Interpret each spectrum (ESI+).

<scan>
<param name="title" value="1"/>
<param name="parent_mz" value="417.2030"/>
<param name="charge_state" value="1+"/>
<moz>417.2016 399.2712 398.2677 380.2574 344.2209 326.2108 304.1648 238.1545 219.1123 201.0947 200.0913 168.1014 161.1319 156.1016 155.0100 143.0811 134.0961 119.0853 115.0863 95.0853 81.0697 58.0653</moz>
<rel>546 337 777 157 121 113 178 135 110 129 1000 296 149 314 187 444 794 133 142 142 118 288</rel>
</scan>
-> Best ion formula, uncertain: C22H34KO5+. Another ion of the same compound would help confirm this. Some main peaks are unassigned, so the spectrum may be mixed. Retention 407 s.

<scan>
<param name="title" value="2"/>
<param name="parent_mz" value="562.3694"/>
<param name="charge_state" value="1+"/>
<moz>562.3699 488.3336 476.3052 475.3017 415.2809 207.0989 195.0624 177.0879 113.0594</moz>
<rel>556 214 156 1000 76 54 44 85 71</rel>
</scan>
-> Best ion formula, uncertain: C30H53NNaO7+. Estimated probability 0.67. Retention 423 s.
Peak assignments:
- 113.0594 = C6H9O2+
- 177.0879 = C9H14NaO2+
- 195.0624 = C8H12NaO4+
- 207.0989 = C10H16NaO3+
- 415.2809 = C24H40NaO4+ (C6H13NO3 lost)
- 475.3017 = C26H44NaO6+ (C4H9NO lost)
- 488.3336 = C27H47NNaO5+ (C3H6O2 lost)
- 562.3699 = precursor

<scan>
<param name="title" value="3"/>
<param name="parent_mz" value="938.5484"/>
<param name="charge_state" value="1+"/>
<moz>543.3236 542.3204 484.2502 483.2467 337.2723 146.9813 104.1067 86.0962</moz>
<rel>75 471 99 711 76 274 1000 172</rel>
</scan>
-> Best ion formula, uncertain: C46H86NO14P2+. Another ion of the same compound would help confirm this. Estimated probability 0.67. Retention 376 s.
Peak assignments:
- 86.0962 = C5H12N+
- 104.1067 = C5H14NO+
- 337.2723 = C21H37O3+
- 483.2467 = C18H45O10P2+

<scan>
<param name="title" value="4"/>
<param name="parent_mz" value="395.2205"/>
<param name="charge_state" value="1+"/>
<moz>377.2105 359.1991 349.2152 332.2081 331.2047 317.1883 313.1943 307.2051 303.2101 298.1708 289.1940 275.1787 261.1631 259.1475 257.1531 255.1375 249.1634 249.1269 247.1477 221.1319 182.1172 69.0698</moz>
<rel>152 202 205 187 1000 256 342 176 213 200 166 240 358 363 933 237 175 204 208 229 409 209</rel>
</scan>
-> Ion C25H31O4+, likely [M+H]+ of C25H30O4; structure open. Estimated probability 0.88. Retention 406 s.
Peak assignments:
- 69.0698 = C5H9+
- 221.1319 = C17H17+ (C8H14O4 lost)
- 247.1477 = C19H19+ (C6H12O4 lost)
- 249.1269 = C18H17O+ (C7H14O3 lost)
- 249.1634 = C19H21+ (C6H10O4 lost)
- 255.1375 = C17H19O2+ (C8H12O2 lost)
- 257.1531 = C17H21O2+ (C8H10O2 lost)
- 259.1475 = C20H19+ (C5H12O4 lost)
- 261.1631 = C20H21+ (C5H10O4 lost)
- 275.1787 = C21H23+ (C4H8O4 lost)
- 289.1940 = C22H25+ (C3H6O4 lost)
- 298.1708 = C23H22+•
- 303.2101 = C23H27+ (C2H4O4 lost)
- 307.2051 = C22H27O+ (C3H4O3 lost)
- 313.1943 = C24H25+ (CH6O4 lost)
- 317.1883 = C23H25O+ (C2H6O3 lost)
- 331.2047 = C24H27O+ (CH2O2 + H2O lost)
- 349.2152 = C24H29O2+ (CH2O2 lost)
- 359.1991 = C25H27O2+ (2 H2O lost)
- 377.2105 = C25H29O3+ (H2O lost)

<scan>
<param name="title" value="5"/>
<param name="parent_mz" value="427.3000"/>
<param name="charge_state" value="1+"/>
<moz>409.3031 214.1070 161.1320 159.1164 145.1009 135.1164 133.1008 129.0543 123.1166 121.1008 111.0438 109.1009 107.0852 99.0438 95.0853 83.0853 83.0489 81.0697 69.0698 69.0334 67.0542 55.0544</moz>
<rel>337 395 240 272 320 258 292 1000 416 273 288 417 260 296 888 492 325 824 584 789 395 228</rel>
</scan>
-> By mass alone: 161.1320 C12H17+, 159.1164 C12H15+, 145.1009 C11H13+, 135.1164 C10H15+, 133.1008 C10H13+, 129.0543 C6H9O3+, 123.1166 C9H15+, 121.1008 C9H13+, 111.0438 C6H7O2+, 109.1009 C8H13+, 107.0852 C8H11+, 99.0438 C5H7O2+, 95.0853 C7H11+, 83.0853 C6H11+, 83.0489 C5H7O+, 81.0697 C6H9+, 69.0698 C5H9+, 69.0334 C4H5O+, 67.0542 C5H7+, 55.0544 C4H7+. No formula scored well. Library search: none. Retention 409 s.

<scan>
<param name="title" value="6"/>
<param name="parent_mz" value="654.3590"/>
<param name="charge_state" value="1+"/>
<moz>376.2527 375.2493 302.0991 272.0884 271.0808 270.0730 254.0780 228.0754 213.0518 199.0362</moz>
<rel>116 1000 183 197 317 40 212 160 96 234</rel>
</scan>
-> Candidate ion formulas, none certain: C35H53NNaO9+ (score 0.18, explains 92%). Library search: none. Retention 456 s.

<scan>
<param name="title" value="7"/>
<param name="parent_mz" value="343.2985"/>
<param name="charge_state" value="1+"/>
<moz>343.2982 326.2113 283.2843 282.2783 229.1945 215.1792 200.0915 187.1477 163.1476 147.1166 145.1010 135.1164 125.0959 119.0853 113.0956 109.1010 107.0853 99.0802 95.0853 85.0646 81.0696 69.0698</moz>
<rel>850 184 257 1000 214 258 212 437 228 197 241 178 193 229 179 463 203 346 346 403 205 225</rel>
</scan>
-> By mass alone: 163.1476 C12H19+, 147.1166 C11H15+, 145.1010 C11H13+, 135.1164 C10H15+, 125.0959 C8H13O+, 119.0853 C9H11+, 113.0956 C7H13O+, 109.1010 C8H13+, 107.0853 C8H11+, 99.0802 C6H11O+, 95.0853 C7H11+, 85.0646 C5H9O+, 81.0696 C6H9+, 69.0698 C5H9+. No formula scored well. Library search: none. Retention 488 s.

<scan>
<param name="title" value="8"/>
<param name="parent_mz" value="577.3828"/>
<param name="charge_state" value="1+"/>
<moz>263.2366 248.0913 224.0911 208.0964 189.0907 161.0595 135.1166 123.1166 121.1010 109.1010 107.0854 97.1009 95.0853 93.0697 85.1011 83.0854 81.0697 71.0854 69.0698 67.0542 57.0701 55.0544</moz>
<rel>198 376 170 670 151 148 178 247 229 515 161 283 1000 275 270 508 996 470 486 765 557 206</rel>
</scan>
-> Ion C32H53N2O7+, likely [M+NH4]+ of C32H49NO7; structure open. Estimated probability 0.90. Retention 510 s.
Peak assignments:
- 55.0544 = C4H7+
- 57.0701 = C4H9+
- 67.0542 = C5H7+
- 69.0698 = C5H9+
- 71.0854 = C5H11+
- 81.0697 = C6H9+
- 83.0854 = C6H11+
- 85.1011 = C6H13+
- 93.0697 = C7H9+
- 95.0853 = C7H11+
- 97.1009 = C7H13+
- 107.0854 = C8H11+
- 109.1010 = C8H13+
- 121.1010 = C9H13+
- 123.1166 = C9H15+
- 135.1166 = C10H15+
- 161.0595 = C10H9O2+
- 189.0907 = C12H13O2+
- 208.0964 = C11H14NO3+
- 224.0911 = C11H14NO4+
- 248.0913 = C13H14NO4+
- 263.2366 = C18H31O+

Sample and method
Organism or sample type: Alternaria
MS platform: Q Exactive
Method: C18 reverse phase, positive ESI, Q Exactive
Extract: ethyl acetate
Material: fungal culture extract
Time: 3 weeks
Title: Chemical and Genetic Fungal Diversity
Accession: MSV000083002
